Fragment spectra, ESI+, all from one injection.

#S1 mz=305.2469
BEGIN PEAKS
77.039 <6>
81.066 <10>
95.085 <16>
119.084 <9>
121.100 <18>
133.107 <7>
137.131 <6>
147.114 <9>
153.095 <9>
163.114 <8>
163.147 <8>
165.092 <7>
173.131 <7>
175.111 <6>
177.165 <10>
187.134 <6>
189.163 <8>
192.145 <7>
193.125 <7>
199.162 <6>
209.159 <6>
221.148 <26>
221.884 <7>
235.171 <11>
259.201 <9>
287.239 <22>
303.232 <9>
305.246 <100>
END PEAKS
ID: Fragments: 189.163 C14H21+, 173.131 C13H17+, 163.147 C12H19+, 121.100 C9H13+, 119.084 C9H11+, 95.085 C7H11+. The ion is C20H33O2+. RT = 9.8 min

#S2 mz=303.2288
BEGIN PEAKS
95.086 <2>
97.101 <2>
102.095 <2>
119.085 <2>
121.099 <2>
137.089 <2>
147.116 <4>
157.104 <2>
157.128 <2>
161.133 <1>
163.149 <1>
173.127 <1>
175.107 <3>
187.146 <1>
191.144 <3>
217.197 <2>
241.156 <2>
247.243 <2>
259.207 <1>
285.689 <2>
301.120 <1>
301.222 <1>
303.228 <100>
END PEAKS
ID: A weak lead: FA 18:2, C18H32O2, [M+Na]+. RT = 9.8 min

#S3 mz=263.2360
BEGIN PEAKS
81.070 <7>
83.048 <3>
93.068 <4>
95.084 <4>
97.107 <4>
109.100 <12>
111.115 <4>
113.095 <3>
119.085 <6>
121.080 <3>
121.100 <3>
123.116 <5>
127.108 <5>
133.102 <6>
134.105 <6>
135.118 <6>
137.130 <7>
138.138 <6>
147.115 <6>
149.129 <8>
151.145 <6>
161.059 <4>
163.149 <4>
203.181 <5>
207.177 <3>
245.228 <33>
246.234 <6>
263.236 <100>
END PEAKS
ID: The ion is C18H31O+. Possibly formed in the source. RT = 9.8 min

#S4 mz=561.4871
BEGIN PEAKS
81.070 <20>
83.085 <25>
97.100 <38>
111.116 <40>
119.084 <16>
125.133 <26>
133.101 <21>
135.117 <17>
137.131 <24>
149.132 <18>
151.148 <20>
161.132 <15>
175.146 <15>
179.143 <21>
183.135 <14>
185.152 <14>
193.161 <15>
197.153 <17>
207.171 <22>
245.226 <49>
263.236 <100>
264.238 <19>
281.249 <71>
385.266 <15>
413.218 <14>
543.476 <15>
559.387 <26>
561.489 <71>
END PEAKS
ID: The ion at 281.249 would be the monomer if this is a proton-bound dimer. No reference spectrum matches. Formula: undetermined. Mass differences fit H2O to 543.476. Fragments with one fitting formula: 137.131 C10H17+, 133.101 C10H13+, 111.116 C8H15+, 83.085 C6H11+, 81.070 C6H9+. RT = 9.9 min

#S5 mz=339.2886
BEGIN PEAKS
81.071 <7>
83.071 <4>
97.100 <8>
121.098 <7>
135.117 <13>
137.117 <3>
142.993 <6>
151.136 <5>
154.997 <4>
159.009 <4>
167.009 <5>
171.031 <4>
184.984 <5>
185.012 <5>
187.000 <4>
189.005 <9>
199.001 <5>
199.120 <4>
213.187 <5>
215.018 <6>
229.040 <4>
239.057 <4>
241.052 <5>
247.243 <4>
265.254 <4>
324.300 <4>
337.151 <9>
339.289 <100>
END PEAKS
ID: Tentative composition C21H39O3+. Possibly formed in the source. RT = 9.9 min

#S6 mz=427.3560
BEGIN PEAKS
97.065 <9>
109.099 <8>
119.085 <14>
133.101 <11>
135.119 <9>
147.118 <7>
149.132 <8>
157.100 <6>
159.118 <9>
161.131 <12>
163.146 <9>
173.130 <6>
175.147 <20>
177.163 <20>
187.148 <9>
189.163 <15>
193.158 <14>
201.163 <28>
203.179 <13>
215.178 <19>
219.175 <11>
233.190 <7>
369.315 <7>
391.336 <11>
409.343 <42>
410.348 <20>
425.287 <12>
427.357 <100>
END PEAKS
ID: Main product ions: 215.178 C16H23+, 201.163 C15H21+, 189.163 C14H21+, 177.163 C13H21+, 175.147 C13H19+, 119.085 C9H11+. Ion C29H47O2+, likely [M+H]+ of C29H46O2; structure open. RT = 9.9 min

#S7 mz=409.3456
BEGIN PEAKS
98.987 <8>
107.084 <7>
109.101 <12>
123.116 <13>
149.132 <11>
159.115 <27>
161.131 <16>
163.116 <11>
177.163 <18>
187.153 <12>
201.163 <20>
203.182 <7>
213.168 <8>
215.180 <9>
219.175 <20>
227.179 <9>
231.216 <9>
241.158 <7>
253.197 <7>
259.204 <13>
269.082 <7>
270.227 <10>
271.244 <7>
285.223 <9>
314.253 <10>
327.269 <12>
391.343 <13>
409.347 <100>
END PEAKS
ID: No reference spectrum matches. Formula: undetermined. Fragments with one fitting formula: 149.132 C11H17+, 123.116 C9H15+, 109.101 C8H13+. RT = 9.9 min

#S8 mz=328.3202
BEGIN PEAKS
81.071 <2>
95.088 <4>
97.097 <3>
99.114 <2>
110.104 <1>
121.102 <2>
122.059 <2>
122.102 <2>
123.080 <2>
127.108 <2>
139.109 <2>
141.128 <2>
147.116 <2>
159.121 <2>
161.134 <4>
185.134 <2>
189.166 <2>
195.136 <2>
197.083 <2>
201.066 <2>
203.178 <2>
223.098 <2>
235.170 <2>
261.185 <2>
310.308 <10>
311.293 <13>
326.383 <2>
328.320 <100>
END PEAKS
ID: Fragments: 311.293 C20H39O2+, 310.308 C20H40NO+, 147.116 C11H15+, 141.128 C9H17O+, 123.080 C8H11O+. Tentatively NAE 18:0, CCCCCCCCCCCCCCCCCC(=O)NCCO or a related isomer (C20H41NO2, [M+H]+). RT = 9.9 min

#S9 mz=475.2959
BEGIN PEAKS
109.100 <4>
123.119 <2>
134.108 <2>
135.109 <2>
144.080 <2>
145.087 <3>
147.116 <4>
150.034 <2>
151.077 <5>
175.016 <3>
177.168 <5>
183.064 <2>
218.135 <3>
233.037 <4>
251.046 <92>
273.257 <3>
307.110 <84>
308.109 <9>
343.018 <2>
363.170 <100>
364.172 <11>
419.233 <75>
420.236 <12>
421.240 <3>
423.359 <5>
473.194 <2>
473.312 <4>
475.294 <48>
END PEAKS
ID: Ion C28H44O4P+, likely [M+H]+ of C28H43O4P; structure open. Likely class: Organic phosphoric acids and derivatives. RT = 9.9 min.
Structure candidates for C28H43O4P [M+H]+, most likely first: 0.30 bis(2,4-ditert-butylphenyl) hydrogen phosphate, CC(C)(C)c1ccc(OP(=O)(O)Oc2ccc(C(C)(C)C)cc2C(C)(C)C)c(C(C)(C)C)c1; 0.07 bis(2,6-ditert-butylphenyl) hydrogen phosphate, CC(C)(C)c1cccc(C(C)(C)C)c1OP(=O)(O)Oc1c(C(C)(C)C)cccc1C(C)(C)C; 0.04 CC(C)(C)CC(C)(C)c1ccc(OP(=O)(O)Oc2ccc(C(C)(C)CC(C)(C)C)cc2)cc1; 0.03 bis(3,5-ditert-butylphenyl) hydrogen phosphate, CC(C)(C)c1cc(OP(=O)(O)Oc2cc(C(C)(C)C)cc(C(C)(C)C)c2)cc(C(C)(C)C)c1; 0.56 something else

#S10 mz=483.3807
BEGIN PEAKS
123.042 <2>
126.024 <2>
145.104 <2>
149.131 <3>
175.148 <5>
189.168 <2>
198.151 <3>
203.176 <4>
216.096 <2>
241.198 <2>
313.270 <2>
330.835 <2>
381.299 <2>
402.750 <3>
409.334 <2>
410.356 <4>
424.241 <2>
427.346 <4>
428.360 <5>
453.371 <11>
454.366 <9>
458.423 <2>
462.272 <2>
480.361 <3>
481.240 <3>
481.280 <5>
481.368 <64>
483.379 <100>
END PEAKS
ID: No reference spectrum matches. Ranked ion formulas (unconfirmed): C32H51O3+ 0.09. Mass differences fit CH2O to 453.371. RT = 10.0 min

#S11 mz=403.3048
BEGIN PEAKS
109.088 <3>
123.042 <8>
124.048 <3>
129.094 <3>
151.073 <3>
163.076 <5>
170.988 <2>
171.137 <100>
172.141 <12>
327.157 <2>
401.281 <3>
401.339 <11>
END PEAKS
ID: Tentatively Triethylene glycol bis(2-ethylhexanoate), CCCCC(CC)C(=O)OCCOCCOCCOC(=O)C(CC)CCCC or a related isomer (C22H42O6, [M+H]+). This scan alone may not settle the call. RT = 10.0 min.
Structure candidates for C22H42O6 [M+H]+, most likely first: 0.27 Triethylene glycol bis(2-ethylhexanoate), CCCCC(CC)C(=O)OCCOCCOCCOC(=O)C(CC)CCCC; 0.04 CCCCC(CC)C(=O)OC(C)OCCOC(C)OC(=O)C(CC)CCCC; 0.69 something else

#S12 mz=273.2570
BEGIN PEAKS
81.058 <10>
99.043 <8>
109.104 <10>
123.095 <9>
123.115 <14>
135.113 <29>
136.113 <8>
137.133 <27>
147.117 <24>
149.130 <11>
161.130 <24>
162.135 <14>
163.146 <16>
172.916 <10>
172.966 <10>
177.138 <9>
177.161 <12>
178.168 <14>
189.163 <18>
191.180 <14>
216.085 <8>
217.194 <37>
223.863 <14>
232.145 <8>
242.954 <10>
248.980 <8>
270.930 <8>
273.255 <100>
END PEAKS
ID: The ion at 137.133 would be the monomer if this is a proton-bound dimer. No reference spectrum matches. Formula: undetermined. Mass differences fit C4H8 to 217.194. Fragments with one fitting formula: 147.117 C11H15+, 137.133 C10H17+. RT = 10.1 min

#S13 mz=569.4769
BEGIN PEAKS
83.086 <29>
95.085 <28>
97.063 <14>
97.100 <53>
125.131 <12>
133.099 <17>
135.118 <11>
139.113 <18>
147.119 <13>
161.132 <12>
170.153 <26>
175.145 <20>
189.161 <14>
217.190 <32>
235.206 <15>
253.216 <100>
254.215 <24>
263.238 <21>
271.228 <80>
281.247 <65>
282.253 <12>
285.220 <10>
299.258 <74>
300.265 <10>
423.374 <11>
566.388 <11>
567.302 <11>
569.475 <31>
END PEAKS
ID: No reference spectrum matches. Formula: undetermined. Fragments with one fitting formula: 161.132 C12H17+, 125.131 C9H17+, 95.085 C7H11+, 83.086 C6H11+. RT = 10.1 min

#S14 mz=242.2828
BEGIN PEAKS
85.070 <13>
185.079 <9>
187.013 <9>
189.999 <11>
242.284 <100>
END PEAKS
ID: Tentative composition C16H36N+. This scan alone may not settle the call. RT = 10.1 min

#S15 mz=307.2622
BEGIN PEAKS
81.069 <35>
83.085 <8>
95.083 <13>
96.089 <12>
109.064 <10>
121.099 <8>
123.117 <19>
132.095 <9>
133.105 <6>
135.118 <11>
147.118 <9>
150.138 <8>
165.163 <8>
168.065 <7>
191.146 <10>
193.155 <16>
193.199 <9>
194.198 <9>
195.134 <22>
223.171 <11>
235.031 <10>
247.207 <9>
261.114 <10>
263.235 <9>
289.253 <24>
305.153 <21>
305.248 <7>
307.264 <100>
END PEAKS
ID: The ion is C20H35O2+. RT = 10.2 min

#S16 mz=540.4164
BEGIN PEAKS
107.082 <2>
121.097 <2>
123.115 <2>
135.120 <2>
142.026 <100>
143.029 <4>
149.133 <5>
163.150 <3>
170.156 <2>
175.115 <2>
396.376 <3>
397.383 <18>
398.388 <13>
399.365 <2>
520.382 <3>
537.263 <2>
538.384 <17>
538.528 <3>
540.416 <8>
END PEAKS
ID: Ion C31H59NO4P+, likely [M+H]+ of C31H58NO4P; structure open. RT = 10.2 min.
Structure candidates for C31H58NO4P [M+H]+, most likely first: 0.48 CCC(CCC(C)C1CCC2C3CCC4CC(OP(=O)(O)OCCN)CCC4(C)C3CCC12C)C(C)C; 0.52 something else

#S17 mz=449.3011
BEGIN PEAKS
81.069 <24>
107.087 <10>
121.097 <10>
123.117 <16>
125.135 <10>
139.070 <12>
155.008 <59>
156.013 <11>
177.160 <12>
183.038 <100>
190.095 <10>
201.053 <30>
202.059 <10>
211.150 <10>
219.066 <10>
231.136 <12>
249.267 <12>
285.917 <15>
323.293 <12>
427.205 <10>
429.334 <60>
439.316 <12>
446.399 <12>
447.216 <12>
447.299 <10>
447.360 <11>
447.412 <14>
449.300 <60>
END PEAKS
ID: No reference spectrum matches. Formula: undetermined. Fragments with one fitting formula: 81.069 C6H9+. RT = 10.2 min

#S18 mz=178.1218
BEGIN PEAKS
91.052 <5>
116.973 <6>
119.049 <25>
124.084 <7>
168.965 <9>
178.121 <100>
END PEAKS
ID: The ion is C11H16NO+. RT = 10.2 min

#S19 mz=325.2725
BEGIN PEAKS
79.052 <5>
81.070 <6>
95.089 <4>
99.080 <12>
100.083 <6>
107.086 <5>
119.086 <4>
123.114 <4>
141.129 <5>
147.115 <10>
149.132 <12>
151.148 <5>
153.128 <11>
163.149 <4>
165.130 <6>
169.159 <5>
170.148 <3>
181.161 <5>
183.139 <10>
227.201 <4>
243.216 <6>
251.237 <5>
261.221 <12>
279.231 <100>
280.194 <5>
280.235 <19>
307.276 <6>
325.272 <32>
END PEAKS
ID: A weak lead: FA 18:2;O ethyl ester, C20H36O3, [M+H]+. RT = 10.2 min

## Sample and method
Organism: Mus musculus
Acquired on: maXis
This injection: health: autism spectrum disorder model
Study: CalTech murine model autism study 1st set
